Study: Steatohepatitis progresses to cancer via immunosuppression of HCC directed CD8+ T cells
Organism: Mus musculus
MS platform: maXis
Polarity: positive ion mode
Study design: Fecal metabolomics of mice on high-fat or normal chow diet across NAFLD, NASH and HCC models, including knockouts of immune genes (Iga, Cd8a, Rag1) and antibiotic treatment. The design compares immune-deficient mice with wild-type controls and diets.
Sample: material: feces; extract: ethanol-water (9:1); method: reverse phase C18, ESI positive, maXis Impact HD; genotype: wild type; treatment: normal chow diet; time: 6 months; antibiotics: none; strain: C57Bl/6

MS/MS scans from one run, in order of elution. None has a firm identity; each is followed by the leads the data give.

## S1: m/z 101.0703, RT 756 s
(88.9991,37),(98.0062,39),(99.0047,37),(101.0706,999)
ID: Ion formula probably C4H9N2O+.

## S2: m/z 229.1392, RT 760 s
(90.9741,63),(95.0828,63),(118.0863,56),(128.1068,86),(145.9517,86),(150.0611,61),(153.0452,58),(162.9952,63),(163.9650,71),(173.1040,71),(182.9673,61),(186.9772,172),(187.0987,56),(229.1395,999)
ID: Not annotated.

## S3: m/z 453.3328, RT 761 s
(141.9886,50),(148.9733,31),(186.8870,31),(187.0360,606) <C11H7O3+>,(188.0362,35),(189.0406,37),(205.0481,42),(239.2306,38),(325.1585,39),(342.7860,33),(435.2719,34),(450.7402,39),(451.2805,35),(453.3324,999) <C30H45O3+ (precursor)>
ID: Ion formula probably C30H45O3+. A better scan would help confirm this. (p = 0.69)

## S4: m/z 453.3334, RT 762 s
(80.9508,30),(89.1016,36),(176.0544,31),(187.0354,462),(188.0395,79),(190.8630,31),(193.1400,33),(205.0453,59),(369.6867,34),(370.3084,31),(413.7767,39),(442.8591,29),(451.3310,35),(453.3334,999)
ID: Ion formula probably C30H45O3+.

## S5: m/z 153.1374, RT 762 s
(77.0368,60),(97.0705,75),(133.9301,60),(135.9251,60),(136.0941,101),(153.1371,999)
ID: Ion formula probably C9H17N2+. A better scan would help confirm this.

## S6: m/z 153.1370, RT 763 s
(75.9994,78),(108.0796,92) <C7H10N+ (C2H7N lost)>,(153.1374,999) <C9H17N2+ (precursor)>
ID: Ion formula probably C9H17N2+. A better scan would help confirm this. (p = 0.67)

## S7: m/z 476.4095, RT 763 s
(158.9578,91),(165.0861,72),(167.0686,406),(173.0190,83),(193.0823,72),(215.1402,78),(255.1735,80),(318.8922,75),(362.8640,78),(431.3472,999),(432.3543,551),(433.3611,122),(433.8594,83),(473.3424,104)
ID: Ranked ion formulas (unconfirmed): C30H54NO3+ (50% of fragment height). Top candidate: [M+H]+ of C30H53NO3. If C30H54NO3+: assigned ions: 433.3611 C28H49O3+, 431.3472 C28H47O3+, 255.1735 C18H23O+, 215.1402 C15H19O+, 167.0686 C9H11O3+.

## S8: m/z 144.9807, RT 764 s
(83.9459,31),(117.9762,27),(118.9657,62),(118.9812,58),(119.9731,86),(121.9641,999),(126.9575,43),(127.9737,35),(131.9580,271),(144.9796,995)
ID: Reads as inorganic or metal-containing ion. (p = 0.80)

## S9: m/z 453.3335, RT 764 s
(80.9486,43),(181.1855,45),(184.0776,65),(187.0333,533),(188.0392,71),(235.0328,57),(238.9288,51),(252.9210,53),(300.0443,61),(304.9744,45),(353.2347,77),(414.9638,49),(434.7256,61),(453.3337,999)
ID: Ion formula probably C30H45O3+.

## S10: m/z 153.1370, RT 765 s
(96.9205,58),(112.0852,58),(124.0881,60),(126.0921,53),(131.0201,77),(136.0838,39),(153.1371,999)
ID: Ion formula probably C9H17N2+. A better scan would help confirm this.

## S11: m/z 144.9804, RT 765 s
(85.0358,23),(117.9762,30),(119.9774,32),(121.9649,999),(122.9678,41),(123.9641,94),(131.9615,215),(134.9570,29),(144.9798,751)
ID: Reads as inorganic or metal-containing ion. (p = 0.80)

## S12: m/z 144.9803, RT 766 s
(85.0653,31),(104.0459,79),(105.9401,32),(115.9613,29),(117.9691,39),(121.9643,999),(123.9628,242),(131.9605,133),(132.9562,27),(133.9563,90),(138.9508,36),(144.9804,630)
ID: Reads as inorganic or metal-containing ion. (p = 0.80)

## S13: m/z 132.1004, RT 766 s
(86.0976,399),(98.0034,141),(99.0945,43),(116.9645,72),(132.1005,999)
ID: Ion formula probably C6H14NO2+.

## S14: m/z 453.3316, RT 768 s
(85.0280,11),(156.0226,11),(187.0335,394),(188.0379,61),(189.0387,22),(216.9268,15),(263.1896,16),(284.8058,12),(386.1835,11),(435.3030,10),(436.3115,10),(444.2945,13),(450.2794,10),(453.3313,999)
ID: Ion formula probably C30H45O3+. A better scan would help confirm this.

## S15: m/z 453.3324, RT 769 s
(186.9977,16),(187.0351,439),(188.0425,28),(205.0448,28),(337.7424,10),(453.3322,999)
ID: Ion formula probably C30H45O3+. A better scan would help confirm this.

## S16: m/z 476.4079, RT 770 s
(111.1200,49),(151.0721,40),(165.0551,82),(165.0924,31),(167.0683,194) <C9H11O3+>,(193.0827,34),(203.1036,50) <C13H15O2+>,(207.0998,37),(249.1429,31),(413.3412,34),(431.3510,999) <C28H47O3+ (C2H7N lost)>,(432.3502,237),(433.3551,70),(434.3716,38)
ID: Ion formula probably C30H54NO3+. A better scan would help confirm this. (p = 0.67)

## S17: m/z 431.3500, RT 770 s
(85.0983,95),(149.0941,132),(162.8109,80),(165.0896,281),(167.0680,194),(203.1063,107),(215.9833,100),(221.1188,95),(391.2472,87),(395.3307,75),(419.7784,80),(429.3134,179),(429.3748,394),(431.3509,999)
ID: Ion formula probably C28H47O3+.

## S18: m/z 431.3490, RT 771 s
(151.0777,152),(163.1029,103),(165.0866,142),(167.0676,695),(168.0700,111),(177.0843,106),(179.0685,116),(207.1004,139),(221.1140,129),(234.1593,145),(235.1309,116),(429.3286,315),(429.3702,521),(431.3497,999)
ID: Ion formula probably C28H47O3+.

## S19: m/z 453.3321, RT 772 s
(184.8884,8),(187.0338,283) <C9H8NaO3+>,(188.0348,32),(205.0431,8),(206.0515,6),(411.9515,7),(453.3318,999) <C28H46NaO3+ (precursor)>
ID: Ion formula probably C28H46NaO3+. (p = 0.58).
Possible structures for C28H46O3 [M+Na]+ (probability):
- Cc1c(O)cc2c(c1C=O)OC(C)(CCCC(C)CCCC(C)CCCC(C)C)CC2 0.11
- Cc1cc(O)c(C=O)c2c1OC(C)(CCCC(C)CCCC(C)CCCC(C)C)CC2 0.10
- CC(=O)c1c(O)ccc2c1OC(C)(CCCC(C)CCCC(C)CCCC(C)C)CC2 0.06
- CC(=O)c1cc2c(cc1O)OC(C)(CCCC(C)CCCC(C)CCCC(C)C)CC2 0.04
- not listed 0.69

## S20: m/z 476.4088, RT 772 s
(151.0733,50) <C9H11O2+>,(167.0674,220),(168.0724,41),(179.0695,41) <C10H11O3+>,(181.0789,37),(194.0877,37),(203.1090,52),(205.1157,30),(207.1041,41),(235.1265,39),(305.2130,30),(431.2710,39),(431.3494,999) <C28H47O3+ (C2H7N lost)>,(432.3541,183)
ID: Ion formula probably C30H54NO3+. A better scan would help confirm this. (p = 0.68)

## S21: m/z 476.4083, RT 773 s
(133.0629,32),(137.0547,35),(151.0804,46),(167.0677,164) <C9H11O3+>,(179.0644,39),(181.0837,27),(193.0842,27),(207.0992,26),(217.1188,29),(221.1130,43),(431.2736,26),(431.3511,999) <C28H47O3+ (C2H7N lost)>,(432.3511,249),(433.3564,130)
ID: Ion formula probably C30H54NO3+. A better scan would help confirm this. (p = 0.68)

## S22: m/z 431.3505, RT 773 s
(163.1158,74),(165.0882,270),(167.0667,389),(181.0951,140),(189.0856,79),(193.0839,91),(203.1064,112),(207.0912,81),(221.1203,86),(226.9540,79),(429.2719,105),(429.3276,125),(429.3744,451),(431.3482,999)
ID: Ion formula probably C28H47O3+. Some main peaks are unassigned, so the spectrum may be mixed.

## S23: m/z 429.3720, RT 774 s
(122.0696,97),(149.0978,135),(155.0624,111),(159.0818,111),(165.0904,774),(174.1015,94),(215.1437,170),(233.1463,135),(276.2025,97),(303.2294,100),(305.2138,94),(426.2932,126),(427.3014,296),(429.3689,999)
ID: Ion formula probably C29H49O2+.

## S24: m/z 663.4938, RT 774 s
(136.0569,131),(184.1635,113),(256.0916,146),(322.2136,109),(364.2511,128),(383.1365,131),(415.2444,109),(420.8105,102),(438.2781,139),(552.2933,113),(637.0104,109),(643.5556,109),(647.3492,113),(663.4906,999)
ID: Ion formula C36H72O8P+; adduct and structure open. A better scan would help confirm this.

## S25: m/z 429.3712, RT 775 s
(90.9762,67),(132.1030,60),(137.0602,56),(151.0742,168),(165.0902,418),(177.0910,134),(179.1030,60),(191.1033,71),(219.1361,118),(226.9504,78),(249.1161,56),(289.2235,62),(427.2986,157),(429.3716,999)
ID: Ion formula probably C29H49O2+.

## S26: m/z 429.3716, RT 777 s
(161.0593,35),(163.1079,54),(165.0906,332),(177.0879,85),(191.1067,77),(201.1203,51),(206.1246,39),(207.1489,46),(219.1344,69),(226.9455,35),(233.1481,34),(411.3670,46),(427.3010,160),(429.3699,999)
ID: Ion formula probably C29H49O2+.

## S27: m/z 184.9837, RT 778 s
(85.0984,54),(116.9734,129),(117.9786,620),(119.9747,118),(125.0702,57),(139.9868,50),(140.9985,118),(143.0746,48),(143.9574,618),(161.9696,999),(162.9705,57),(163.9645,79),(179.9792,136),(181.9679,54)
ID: Reads as inorganic or metal-containing ion. (p = 0.80)

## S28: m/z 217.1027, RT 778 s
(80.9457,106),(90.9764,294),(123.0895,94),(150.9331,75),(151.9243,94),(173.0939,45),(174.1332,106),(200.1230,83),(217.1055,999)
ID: Reads as inorganic or metal-containing ion. A better scan would help confirm this. (p = 0.72)

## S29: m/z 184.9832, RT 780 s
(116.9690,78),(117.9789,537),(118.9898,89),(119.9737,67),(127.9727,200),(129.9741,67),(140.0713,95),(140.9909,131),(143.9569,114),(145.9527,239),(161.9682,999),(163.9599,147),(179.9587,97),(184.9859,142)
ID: Reads as inorganic or metal-containing ion. (p = 0.80)
